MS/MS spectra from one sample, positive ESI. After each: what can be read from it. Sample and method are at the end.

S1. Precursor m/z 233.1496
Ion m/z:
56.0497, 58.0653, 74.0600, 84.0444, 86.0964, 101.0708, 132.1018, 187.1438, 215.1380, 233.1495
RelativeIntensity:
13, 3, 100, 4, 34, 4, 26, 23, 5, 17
Ion C10H21N2O4+, likely [M+H]+ of C10H20N2O4; structure open. Class: Carboxylic acids and derivatives. RT = 1.5 min.
Possible structures for C10H20N2O4 [M+H]+ (probability): 30% Threonylleucine, CC(C)CC(NC(=O)C(N)C(C)O)C(=O)O | 10% Thr-Ile, CCC(C)C(NC(=O)C(N)C(C)O)C(=O)O | 60% other
Peak assignments: 56.0497 C3H6N+ | 74.0600 C3H8NO+ | 86.0964 C5H12N+ | 132.1018 C6H14NO2+ | 187.1438 C9H19N2O2+ (CH2O2 lost) | 233.1495 precursor

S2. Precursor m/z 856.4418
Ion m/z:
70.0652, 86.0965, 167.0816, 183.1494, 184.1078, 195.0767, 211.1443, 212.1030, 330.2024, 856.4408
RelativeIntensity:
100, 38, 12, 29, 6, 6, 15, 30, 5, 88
Best ion formula, uncertain: C37H62N9O14+. RT = 4.1 min.
Peak assignments: 70.0652 C4H8N+ | 86.0965 C5H12N+ | 167.0816 C8H11N2O2+ | 183.1494 C10H19N2O+ | 184.1078 C8H14N3O2+ | 195.0767 C9H11N2O3+ | 211.1443 C11H19N2O2+ | 212.1030 C9H14N3O3+ | 330.2024 C15H28N3O5+ | 856.4408 precursor

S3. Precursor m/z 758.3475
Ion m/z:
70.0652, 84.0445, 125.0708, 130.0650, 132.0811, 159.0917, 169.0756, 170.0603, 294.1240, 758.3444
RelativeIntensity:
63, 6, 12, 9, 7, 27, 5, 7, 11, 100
Ion C34H48N9O11+, likely [M+H]+ of C34H47N9O11; structure open. RT = 4.1 min.
Peak assignments: 70.0652 C4H8N+ | 84.0445 C4H6NO+ | 125.0708 C6H9N2O+ | 130.0650 C9H8N+ | 132.0811 C9H10N+ | 159.0917 C10H11N2+ | 169.0756 C11H9N2+ | 170.0603 C11H8NO+ | 294.1240 C17H16N3O2+ | 758.3444 precursor

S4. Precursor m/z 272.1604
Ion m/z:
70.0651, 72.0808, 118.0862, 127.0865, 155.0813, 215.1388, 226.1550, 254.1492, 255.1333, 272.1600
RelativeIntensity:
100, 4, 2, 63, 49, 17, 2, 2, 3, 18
[M+H]+ of C12H21N3O4; a weak lead is Gly-Pro-Val, CC(C)C(NC(=O)C1CCCN1C(=O)CN)C(=O)O or something close to it. Class: Polypeptides. RT = 1.8 min.
Possible structures for C12H21N3O4 [M+H]+ (probability): 68% Gly-Pro-Val, CC(C)C(NC(=O)C1CCCN1C(=O)CN)C(=O)O | 32% other
Peak assignments: 70.0651 C4H8N+ | 72.0808 C4H10N+ | 127.0865 C6H11N2O+ | 155.0813 C7H11N2O2+ | 215.1388 C10H19N2O3+ (C2H3NO lost) | 272.1600 precursor

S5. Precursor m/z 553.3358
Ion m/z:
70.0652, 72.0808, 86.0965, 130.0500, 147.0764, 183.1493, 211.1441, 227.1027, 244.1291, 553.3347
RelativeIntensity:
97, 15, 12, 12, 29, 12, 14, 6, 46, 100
[M+H]+ of C26H44N6O7; a weak lead is CC(C)CC(N)C(=O)N1CCCC1C(=O)NC(C(=O)N1CCCC1C(=O)NC(CCC(N)=O)C(=O)O)C(C)C or something close to it. RT = 3.8 min.
Possible structures for C26H44N6O7 [M+H]+ (probability): 54% CC(C)CC(N)C(=O)N1CCCC1C(=O)NC(C(=O)N1CCCC1C(=O)NC(CCC(N)=O)C(=O)O)C(C)C | 46% other
Peak assignments: 70.0652 C4H8N+ | 72.0808 C4H10N+ | 86.0965 C5H12N+ | 130.0500 C5H8NO3+ | 147.0764 C5H11N2O3+ | 183.1493 C10H19N2O+ | 211.1441 C11H19N2O2+ | 227.1027 C10H15N2O4+ | 244.1291 C10H18N3O4+ | 553.3347 precursor

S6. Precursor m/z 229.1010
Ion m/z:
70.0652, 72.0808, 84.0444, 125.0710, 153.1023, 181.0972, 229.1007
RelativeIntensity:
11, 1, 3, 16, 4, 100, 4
[M+H]+ of C10H16N2O2S; a weak lead is cyclo(methionylpropyl), CSCCC1NC(=O)C2CCCN2C1=O or something close to it. RT = 3.7 min.
Possible structures for C10H16N2O2S [M+H]+ (probability): 60% cyclo(methionylpropyl), CSCCC1NC(=O)C2CCCN2C1=O | 40% other
Peak assignments: 70.0652 C4H8N+ | 125.0710 C6H9N2O+ | 181.0972 C9H13N2O2+ (CH4S lost) | 229.1007 precursor

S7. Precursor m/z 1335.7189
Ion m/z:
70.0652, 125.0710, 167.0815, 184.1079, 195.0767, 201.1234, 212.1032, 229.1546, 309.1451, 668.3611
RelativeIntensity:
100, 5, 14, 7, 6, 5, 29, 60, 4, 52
Ion C60H99N14O20+, likely [2M+H]+ of C30H49N7O10; structure open. This ion alone may not settle the call. RT = 4.2 min.
Peak assignments: 70.0652 C4H8N+ | 125.0710 C6H9N2O+ | 167.0815 C8H11N2O2+ | 184.1079 C8H14N3O2+ | 195.0767 C9H11N2O3+ | 201.1234 C9H17N2O3+ | 212.1032 C9H14N3O3+ | 229.1546 C11H21N2O3+

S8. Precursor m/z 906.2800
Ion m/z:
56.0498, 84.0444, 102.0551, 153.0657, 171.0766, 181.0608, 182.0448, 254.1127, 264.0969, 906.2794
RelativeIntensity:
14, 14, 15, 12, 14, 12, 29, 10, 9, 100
Fragments with one fitting formula: 171.0766 C7H11N2O3+, 153.0657 C7H9N2O2+, 102.0551 C4H8NO2+, 84.0444 C4H6NO+, 56.0498 C3H6N+. Commonly read as 84.0444 (glutamate or glutamine fragment), though other structures fit. RT = 3.2 min

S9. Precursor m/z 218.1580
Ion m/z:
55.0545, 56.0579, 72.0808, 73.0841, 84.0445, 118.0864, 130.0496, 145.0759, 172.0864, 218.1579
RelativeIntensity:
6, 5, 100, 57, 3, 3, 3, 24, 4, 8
Fragments with one fitting formula: 72.0808 C4H10N+, 55.0545 C4H7+. RT = 1.7 min

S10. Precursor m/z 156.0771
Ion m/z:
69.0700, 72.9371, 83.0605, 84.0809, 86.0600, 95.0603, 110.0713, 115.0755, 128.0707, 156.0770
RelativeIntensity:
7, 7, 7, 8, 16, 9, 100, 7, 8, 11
[M+H]+ of C6H9N3O2; best candidate, uncertain: histidine, NC(Cc1c[nH]cn1)C(=O)O. RT = 1.1 min.
Possible structures for C6H9N3O2 [M+H]+ (probability): 66% histidine, NC(Cc1c[nH]cn1)C(=O)O | 10% [2-amino-2-(1H-imidazol-5-yl)ethyl] formate, NC(COC=O)c1cnc[nH]1 | 24% other
Peak assignments: 69.0700 C5H9+ (CHN3O2 lost) | 83.0605 C4H7N2+ (C2H3NO2 lost) | 84.0809 C5H10N+ (CN2O2 lost) | 86.0600 C4H8NO+ (C2H2N2O lost) | 95.0603 C5H7N2+ (CH3NO2 lost) | 110.0713 C5H8N3+ (CH2O2 lost) | 156.0770 precursor

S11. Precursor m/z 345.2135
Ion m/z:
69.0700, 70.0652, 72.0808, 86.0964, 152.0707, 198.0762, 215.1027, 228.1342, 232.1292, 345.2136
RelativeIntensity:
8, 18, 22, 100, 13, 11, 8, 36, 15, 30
[M+H]+ of C15H28N4O5; a weak lead is Ile-Asn-Val, CCC(C)C(N)C(=O)NC(CC(N)=O)C(=O)NC(C(=O)O)C(C)C or something close to it. Class: Polypeptides. RT = 3.6 min.
Possible structures for C15H28N4O5 [M+H]+ (probability): 38% Ile-Asn-Val, CCC(C)C(N)C(=O)NC(CC(N)=O)C(=O)NC(C(=O)O)C(C)C | 7% Leu-Asn-Val, CC(C)CC(N)C(=O)NC(CC(N)=O)C(=O)NC(C(=O)O)C(C)C | 55% other
Peak assignments: 69.0700 C5H9+ | 70.0652 C4H8N+ | 72.0808 C4H10N+ | 86.0964 C5H12N+ | 152.0707 C8H10NO2+ | 198.0762 C9H12NO4+ | 215.1027 C9H15N2O4+ | 228.1342 C10H18N3O3+ | 232.1292 C9H18N3O4+ | 345.2136 precursor

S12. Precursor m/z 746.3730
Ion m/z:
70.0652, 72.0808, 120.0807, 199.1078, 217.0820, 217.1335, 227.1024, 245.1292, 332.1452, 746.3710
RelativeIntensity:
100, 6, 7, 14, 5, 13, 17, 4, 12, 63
Fragments with one fitting formula: 120.0807 C8H10N+, 72.0808 C4H10N+, 70.0652 C4H8N+. Commonly read as 70.0652 (proline immonium), though other structures fit. Ranked ion formulas (unconfirmed): C34H56N3O15+ (score 0.14, explains 100%). RT = 4.0 min

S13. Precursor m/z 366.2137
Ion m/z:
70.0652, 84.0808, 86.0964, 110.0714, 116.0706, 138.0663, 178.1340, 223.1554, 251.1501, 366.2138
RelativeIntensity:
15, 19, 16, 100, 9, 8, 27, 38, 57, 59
Ion C17H28N5O4+, likely [M+H]+ of C17H27N5O4; structure open. RT = 3.1 min.
Possible structures for C17H27N5O4 [M+H]+ (probability): 17% CCC(C)C(NC(=O)C(N)Cc1cnc[nH]1)C(=O)N1CCCC1C(=O)O | 16% CC(C)CC(NC(=O)C(N)Cc1cnc[nH]1)C(=O)N1CCCC1C(=O)O | 67% other
Peak assignments: 70.0652 C4H8N+ | 84.0808 C5H10N+ | 86.0964 C5H12N+ | 110.0714 C5H8N3+ | 116.0706 C5H10NO2+ | 138.0663 C6H8N3O+ | 178.1340 C10H16N3+ | 223.1554 C11H19N4O+ | 251.1501 C12H19N4O2+ | 366.2138 precursor

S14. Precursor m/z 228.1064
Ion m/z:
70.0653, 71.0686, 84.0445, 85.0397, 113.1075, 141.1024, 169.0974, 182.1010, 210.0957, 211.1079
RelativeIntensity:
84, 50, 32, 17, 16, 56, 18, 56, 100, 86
Composition C10H15N2O4+; not identified further. The selected precursor is its M+1 isotope peak. RT = 2.1 min

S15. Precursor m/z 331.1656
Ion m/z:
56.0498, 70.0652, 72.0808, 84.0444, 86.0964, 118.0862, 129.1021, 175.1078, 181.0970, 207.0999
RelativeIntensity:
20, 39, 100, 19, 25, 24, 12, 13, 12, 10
Ranked ion formulas (unconfirmed): C18H23N2O4+ (score 0.65, explains 82%). The first would be C18H22N2O4 as [M+H]+. If C18H23N2O4+: assigned ions: 181.0970 C9H13N2O2+, 175.1078 C7H15N2O3+, 129.1021 C6H13N2O+, 118.0862 C5H12NO2+, 86.0964 C5H12N+, 84.0444 C4H6NO+, 72.0808 C4H10N+, 70.0652 C4H8N+, 56.0498 C3H6N+. RT = 4.0 min

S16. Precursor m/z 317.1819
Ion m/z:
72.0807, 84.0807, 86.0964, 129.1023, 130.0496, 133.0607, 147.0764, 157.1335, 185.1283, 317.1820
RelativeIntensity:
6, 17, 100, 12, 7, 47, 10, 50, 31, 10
[M+H]+ of C13H24N4O5; a weak lead is Ile-Ala-Asn, CCC(C)C(N)C(=O)NC(C)C(=O)NC(CC(N)=O)C(=O)O or something close to it. Class: Polypeptides. RT = 1.1 min.
Possible structures for C13H24N4O5 [M+H]+ (probability): 41% Ile-Ala-Asn, CCC(C)C(N)C(=O)NC(C)C(=O)NC(CC(N)=O)C(=O)O | 59% other
Peak assignments: 72.0807 C4H10N+ | 84.0807 C5H10N+ | 86.0964 C5H12N+ | 129.1023 C6H13N2O+ | 130.0496 C5H8NO3+ | 133.0607 C4H9N2O3+ | 147.0764 C5H11N2O3+ | 157.1335 C8H17N2O+ | 185.1283 C9H17N2O2+ | 317.1820 precursor

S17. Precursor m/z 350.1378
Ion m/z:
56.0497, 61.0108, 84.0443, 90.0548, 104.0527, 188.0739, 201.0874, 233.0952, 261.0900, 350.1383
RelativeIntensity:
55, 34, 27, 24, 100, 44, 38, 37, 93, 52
[M+H]+ of C13H23N3O6S; a weak lead is Met-Glu-Ala, CSCCC(N)C(=O)NC(CCC(=O)O)C(=O)NC(C)C(=O)O or something close to it. RT = 1.8 min.
Possible structures for C13H23N3O6S [M+H]+ (probability): 30% Met-Glu-Ala, CSCCC(N)C(=O)NC(CCC(=O)O)C(=O)NC(C)C(=O)O | 5% Met-Ala-Glu, CSCCC(N)C(=O)NC(C)C(=O)NC(CCC(=O)O)C(=O)O | 65% other
Peak assignments: 56.0497 C3H6N+ | 61.0108 C2H5S+ | 84.0443 C4H6NO+ | 90.0548 C3H8NO2+ | 104.0527 C4H10NS+ | 188.0739 C8H14NO2S+ | 201.0874 C8H13N2O4+ | 233.0952 C9H17N2O3S+ | 261.0900 C10H17N2O4S+ (C3H7NO2 lost) | 350.1383 precursor

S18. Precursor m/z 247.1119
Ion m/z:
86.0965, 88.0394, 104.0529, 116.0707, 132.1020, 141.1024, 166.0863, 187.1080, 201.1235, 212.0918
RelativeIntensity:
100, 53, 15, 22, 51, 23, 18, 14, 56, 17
[M+H]+ of C10H18N2O3S; a weak lead is Methionylproline, CSCCC(N)C(=O)N1CCCC1C(=O)O or something close to it. Class: Carboxylic acids and derivatives. RT = 2.2 min.
Possible structures for C10H18N2O3S [M+H]+ (probability): 66% Methionylproline, CSCCC(N)C(=O)N1CCCC1C(=O)O | 34% other
Peak assignments: 86.0965 C5H12N+ | 88.0394 C3H6NO2+ | 104.0529 C4H10NS+ | 116.0707 C5H10NO2+ | 132.1020 C6H14NO2+ | 141.1024 C7H13N2O+ | 166.0863 C9H12NO2+ (CH7NOS lost) | 187.1080 C8H15N2O3+ (C2H4S lost) | 201.1235 C9H17N2O3+ (CH2S lost)

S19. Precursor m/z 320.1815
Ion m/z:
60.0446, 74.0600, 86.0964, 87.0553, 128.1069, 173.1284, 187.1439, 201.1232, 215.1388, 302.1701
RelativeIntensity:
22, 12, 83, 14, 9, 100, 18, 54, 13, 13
Ion C13H26N3O6+, likely [M+H]+ of C13H25N3O6; structure open. Class: Polypeptides. RT = 1.4 min.
Possible structures for C13H25N3O6 [M+H]+ (probability): 30% Ser-Ile-Thr, CCC(C)C(NC(=O)C(N)CO)C(=O)NC(C(=O)O)C(C)O | 7% Ser-Leu-Thr, CC(C)CC(NC(=O)C(N)CO)C(=O)NC(C(=O)O)C(C)O | 63% other
Peak assignments: 60.0446 C2H6NO+ | 74.0600 C3H8NO+ | 86.0964 C5H12N+ | 87.0553 C3H7N2O+ | 128.1069 C7H14NO+ | 173.1284 C8H17N2O2+ | 187.1439 C9H19N2O2+ | 201.1232 C9H17N2O3+ | 215.1388 C10H19N2O3+ | 302.1701 C13H24N3O5+ (H2O lost)

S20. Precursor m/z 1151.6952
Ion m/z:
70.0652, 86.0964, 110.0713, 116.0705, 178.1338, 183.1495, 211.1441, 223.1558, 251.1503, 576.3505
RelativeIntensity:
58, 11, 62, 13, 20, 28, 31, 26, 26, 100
Ion C56H91N14O12+, likely [2M+H]+ of C28H45N7O6; structure open. This ion alone may not settle the call. RT = 4.1 min.
Peak assignments: 70.0652 C4H8N+ | 86.0964 C5H12N+ | 110.0713 C5H8N3+ | 116.0705 C5H10NO2+ | 178.1338 C10H16N3+ | 183.1495 C10H19N2O+ | 211.1441 C11H19N2O2+ | 223.1558 C11H19N4O+ | 251.1503 C12H19N4O2+

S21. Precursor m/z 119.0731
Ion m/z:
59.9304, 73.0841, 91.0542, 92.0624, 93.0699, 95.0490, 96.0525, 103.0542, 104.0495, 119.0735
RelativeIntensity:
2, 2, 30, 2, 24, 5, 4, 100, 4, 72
Fragments with one fitting formula: 103.0542 C8H7+, 91.0542 C7H7+. Commonly read as 91.0542 (benzyl or tropylium), though other structures fit. RT = 1.7 min

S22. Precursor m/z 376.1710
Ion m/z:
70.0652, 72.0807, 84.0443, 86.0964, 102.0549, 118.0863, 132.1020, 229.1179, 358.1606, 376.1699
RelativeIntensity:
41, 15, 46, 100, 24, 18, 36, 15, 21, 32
[M+H]+ of C15H25N3O8; a weak lead is Glu-Asp-Ile, CCC(C)C(NC(=O)C(CC(=O)O)NC(=O)C(N)CCC(=O)O)C(=O)O or something close to it. Class: Polypeptides. RT = 1.5 min.
Possible structures for C15H25N3O8 [M+H]+ (probability): 26% Glu-Asp-Ile, CCC(C)C(NC(=O)C(CC(=O)O)NC(=O)C(N)CCC(=O)O)C(=O)O | 5% Glu-Asp-Leu, CC(C)CC(NC(=O)C(CC(=O)O)NC(=O)C(N)CCC(=O)O)C(=O)O | 69% other
Peak assignments: 70.0652 C4H8N+ | 72.0807 C4H10N+ | 84.0443 C4H6NO+ | 86.0964 C5H12N+ | 102.0549 C4H8NO2+ | 118.0863 C5H12NO2+ | 132.1020 C6H14NO2+ | 229.1179 C10H17N2O4+ | 358.1606 C15H24N3O7+ (H2O lost) | 376.1699 precursor

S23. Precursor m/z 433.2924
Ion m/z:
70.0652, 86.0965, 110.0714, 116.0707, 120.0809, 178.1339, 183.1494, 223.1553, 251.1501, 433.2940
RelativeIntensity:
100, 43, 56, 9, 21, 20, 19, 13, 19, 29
Fragments with one fitting formula: 120.0809 C8H10N+, 116.0707 C5H10NO2+, 110.0714 C5H8N3+, 86.0965 C5H12N+, 70.0652 C4H8N+. Commonly read as 120.0809 (phenylalanine immonium), 110.0714 (histidine immonium), 86.0965 (leucine or isoleucine immonium), though other structures fit. Ranked ion formulas (unconfirmed): C22H37N6O3+ (score 0.30, explains 100%). RT = 4.1 min

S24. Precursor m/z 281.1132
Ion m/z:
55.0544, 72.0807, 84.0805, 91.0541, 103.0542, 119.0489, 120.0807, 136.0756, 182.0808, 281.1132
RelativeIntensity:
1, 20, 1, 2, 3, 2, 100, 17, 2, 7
Likely H-phe-asp-oh, NC(Cc1ccccc1)C(=O)NC(CC(=O)O)C(=O)O or a close isomer (C13H16N2O5, [M+H]+). Class: Carboxylic acids and derivatives. RT = 1.5 min.
Possible structures for C13H16N2O5 [M+H]+ (probability): 71% H-phe-asp-oh, NC(Cc1ccccc1)C(=O)NC(CC(=O)O)C(=O)O | 29% other
Peak assignments: 72.0807 C4H10N+ | 120.0807 C8H10N+ | 136.0756 C8H10NO+ | 281.1132 precursor

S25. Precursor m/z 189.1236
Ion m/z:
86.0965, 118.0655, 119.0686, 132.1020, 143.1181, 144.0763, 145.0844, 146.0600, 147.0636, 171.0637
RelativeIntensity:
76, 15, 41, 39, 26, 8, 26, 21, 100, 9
Composition C8H17N2O3+; not identified further. RT = 2.4 min

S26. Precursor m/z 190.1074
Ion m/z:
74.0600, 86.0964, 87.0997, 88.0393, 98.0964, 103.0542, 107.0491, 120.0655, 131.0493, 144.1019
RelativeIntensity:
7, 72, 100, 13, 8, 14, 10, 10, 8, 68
Composition C8H16NO4+; not identified further. Class: Carboxylic acids and derivatives. RT = 1.3 min.
Peak assignments: 74.0600 C3H8NO+ | 86.0964 C5H12N+ | 88.0393 C3H6NO2+ | 98.0964 C6H12N+ (C2H4O4 lost) | 107.0491 C7H7O+ (CH9NO3 lost) | 120.0655 C4H10NO3+ (C4H6O lost) | 144.1019 C7H14NO2+ (CH2O2 lost)

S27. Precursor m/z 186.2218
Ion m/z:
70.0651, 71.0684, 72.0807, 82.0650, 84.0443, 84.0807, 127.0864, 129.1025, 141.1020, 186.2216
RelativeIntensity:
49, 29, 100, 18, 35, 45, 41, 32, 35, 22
Best ion formula, uncertain: C12H28N+. RT = 1.1 min

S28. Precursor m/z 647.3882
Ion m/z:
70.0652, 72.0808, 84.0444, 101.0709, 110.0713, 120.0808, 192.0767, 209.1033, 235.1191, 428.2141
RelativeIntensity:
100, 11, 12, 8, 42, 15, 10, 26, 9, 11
[M+H]+ of C31H50N8O7; a weak lead is CC(C)CC(N)C(=O)NC(Cc1cnc[nH]1)C(=O)NC(CC(C)C)C(=O)N1CCCC1C(=O)NC(C)C(=O)N1CCCC1C(=O)O or something close to it. Class: Polypeptides. RT = 4.2 min.
Peak assignments: 70.0652 C4H8N+ | 72.0808 C4H10N+ | 84.0444 C4H6NO+ | 101.0709 C4H9N2O+ | 110.0713 C5H8N3+ | 120.0808 C8H10N+ | 192.0767 C9H10N3O2+ | 209.1033 C9H13N4O2+ | 235.1191 C11H15N4O2+ | 428.2141 C18H30N5O7+

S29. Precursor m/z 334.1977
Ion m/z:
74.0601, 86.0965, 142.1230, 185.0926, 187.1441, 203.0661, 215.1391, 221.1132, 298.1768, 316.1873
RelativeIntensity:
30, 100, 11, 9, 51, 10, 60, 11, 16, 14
Ion C14H28N3O6+, likely [M+H]+ of C14H27N3O6; structure open. RT = 2.5 min.
Possible structures for C14H27N3O6 [M+H]+ (probability): 18% Ile-Thr-Thr, CCC(C)C(N)C(=O)NC(C(=O)NC(C(=O)O)C(C)O)C(C)O | 82% other
Peak assignments: 74.0601 C3H8NO+ | 86.0965 C5H12N+ | 142.1230 C8H16NO+ | 185.0926 C8H13N2O3+ | 187.1441 C9H19N2O2+ | 203.0661 C7H11N2O5+ | 215.1391 C10H19N2O3+ | 221.1132 C8H17N2O5+ | 298.1768 C14H24N3O4+ (2 H2O lost) | 316.1873 C14H26N3O5+ (H2O lost)

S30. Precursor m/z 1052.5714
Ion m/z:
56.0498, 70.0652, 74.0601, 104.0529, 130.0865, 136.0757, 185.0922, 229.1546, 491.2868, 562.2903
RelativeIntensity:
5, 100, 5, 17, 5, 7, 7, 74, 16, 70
Fragments with one fitting formula: 136.0757 C8H10NO+, 130.0865 C6H12NO2+, 74.0601 C3H8NO+, 70.0652 C4H8N+, 56.0498 C3H6N+. Commonly read as 70.0652 (proline immonium), though other structures fit. RT = 4.2 min

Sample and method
Sample origin: Pseudomonas aeruginosa
MS platform: Q Exactive
Study design: Eight clinical Pseudomonas aeruginosa isolates from cystic fibrosis patients were cultured in LB and extracted with three solvent methods to profile specialized metabolites such as quinolones, rhamnolipids, phenazines and pyochelins. Extraction solvent effects on metabolite diversity were compared.
Preparation in this study: Overnight LB cultures extracted with ethyl acetate then methanol, methanol, or ethanol; Q Exactive with Vanquish UHPLC, C18 column, positive mode, water/acetonitrile with 0.1% formic acid, data-dependent MS/MS.
Sample metadata: medium: Lysogeny Broth (LB); extract: methanol; health: cystic fibrosis clinical isolate; strain: isolate VVP6; material: culture
Data set: P aeruginosa specialized metabolome
